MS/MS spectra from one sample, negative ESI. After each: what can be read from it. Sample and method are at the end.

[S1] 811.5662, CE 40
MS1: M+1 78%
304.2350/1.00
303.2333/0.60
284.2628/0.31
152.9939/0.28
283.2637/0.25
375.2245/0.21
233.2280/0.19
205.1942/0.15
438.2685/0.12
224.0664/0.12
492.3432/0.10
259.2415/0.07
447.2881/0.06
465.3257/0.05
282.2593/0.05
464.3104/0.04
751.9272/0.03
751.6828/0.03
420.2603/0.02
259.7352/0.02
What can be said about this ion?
Best ion formula, uncertain: C45H81NO9P-. What was isolated is the M+1 isotope of that ion. It comes off at 772 s.

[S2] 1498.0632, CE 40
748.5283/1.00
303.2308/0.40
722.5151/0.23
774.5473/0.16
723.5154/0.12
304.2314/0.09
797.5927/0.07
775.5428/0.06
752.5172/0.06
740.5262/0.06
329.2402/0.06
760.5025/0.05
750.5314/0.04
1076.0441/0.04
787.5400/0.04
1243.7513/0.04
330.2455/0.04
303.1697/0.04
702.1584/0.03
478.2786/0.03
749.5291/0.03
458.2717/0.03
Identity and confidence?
Ion formula C86H151N2O14P2-; adduct and structure open. Another ion of the same compound would help confirm this. Some main peaks are unassigned, so the spectrum may be mixed. It comes off at 776 s.

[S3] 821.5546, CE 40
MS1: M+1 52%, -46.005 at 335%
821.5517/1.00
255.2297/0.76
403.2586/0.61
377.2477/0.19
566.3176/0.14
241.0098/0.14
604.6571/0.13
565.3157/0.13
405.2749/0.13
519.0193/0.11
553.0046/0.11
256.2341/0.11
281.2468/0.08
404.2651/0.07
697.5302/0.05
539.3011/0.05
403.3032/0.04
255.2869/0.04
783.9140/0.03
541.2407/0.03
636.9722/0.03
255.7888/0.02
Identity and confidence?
Ion formula C43H82O12P-; adduct and structure open. This scan alone may not settle the call. It comes off at 779 s.

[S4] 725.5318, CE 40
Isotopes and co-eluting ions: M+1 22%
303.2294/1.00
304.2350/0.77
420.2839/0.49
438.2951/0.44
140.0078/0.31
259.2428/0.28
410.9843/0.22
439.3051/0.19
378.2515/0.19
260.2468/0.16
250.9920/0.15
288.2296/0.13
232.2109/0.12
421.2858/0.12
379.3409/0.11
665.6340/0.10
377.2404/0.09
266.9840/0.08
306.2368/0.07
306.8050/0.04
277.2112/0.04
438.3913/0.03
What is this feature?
Best ion formula, uncertain: C41H75NO7P-. What was isolated is the M+1 isotope of that ion. It comes off at 779 s.

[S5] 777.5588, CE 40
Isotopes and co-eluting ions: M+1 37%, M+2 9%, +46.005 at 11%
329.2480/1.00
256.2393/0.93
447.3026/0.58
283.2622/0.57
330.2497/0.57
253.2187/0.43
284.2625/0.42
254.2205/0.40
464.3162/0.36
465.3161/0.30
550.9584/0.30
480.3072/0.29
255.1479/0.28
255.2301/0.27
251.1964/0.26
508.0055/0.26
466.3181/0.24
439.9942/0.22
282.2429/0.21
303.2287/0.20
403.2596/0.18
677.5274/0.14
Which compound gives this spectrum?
Best ion formula, uncertain: C42H80O10P-. What was isolated is the M+2 isotope of that ion. It comes off at 780 s.

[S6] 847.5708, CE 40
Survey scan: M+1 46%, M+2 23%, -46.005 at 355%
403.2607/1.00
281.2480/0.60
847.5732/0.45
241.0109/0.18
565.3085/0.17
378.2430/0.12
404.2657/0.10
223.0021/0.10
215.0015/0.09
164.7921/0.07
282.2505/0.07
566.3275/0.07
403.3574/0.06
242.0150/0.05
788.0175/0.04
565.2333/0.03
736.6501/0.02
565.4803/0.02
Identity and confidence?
Best ion formula, uncertain: C45H84O12P-. Likely class: Glycerophospholipids. It comes off at 782 s.
Annotated peaks: 847.5732: precursor; 403.3574: C27H47O2-; 403.2607: C21H40O5P-; 281.2480: C18H33O2-; 241.0109: C6H10O8P-

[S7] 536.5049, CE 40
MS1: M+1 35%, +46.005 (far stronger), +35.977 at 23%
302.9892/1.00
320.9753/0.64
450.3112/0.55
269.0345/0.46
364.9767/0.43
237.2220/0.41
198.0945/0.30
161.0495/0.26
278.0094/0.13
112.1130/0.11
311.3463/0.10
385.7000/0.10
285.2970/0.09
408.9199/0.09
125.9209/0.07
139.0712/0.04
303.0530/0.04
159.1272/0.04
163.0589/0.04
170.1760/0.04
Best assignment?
Ion formula C34H66NO3-; adduct and structure open. Another ion of the same compound would help confirm this. Some main peaks are unassigned, so the spectrum may be mixed. It comes off at 783 s.

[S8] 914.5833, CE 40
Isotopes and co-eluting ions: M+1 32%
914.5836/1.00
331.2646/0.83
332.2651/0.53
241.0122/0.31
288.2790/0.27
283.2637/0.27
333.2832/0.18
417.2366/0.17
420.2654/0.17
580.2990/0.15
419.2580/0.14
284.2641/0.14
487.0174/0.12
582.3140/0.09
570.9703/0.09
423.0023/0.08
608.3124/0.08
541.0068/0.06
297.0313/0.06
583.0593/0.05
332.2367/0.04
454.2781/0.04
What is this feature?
Ion formula C49H86O13P-; adduct and structure open. What was isolated is the M+1 isotope of that ion. It comes off at 783 s.

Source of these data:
MS platform: Agilent 6560 Ion Mobility
This injection: run type: pooled QC; method: negative mode, DDA, reversed phase lipidomics; chromatography: Reversed phase; Thermo Hypersil GOLD aQ (100 x 2.1mm,1.9um); material: Kidney
Study: Hypertonic stress promotes intracellular lipid accumulation via glutamine anaplerosis
Accession: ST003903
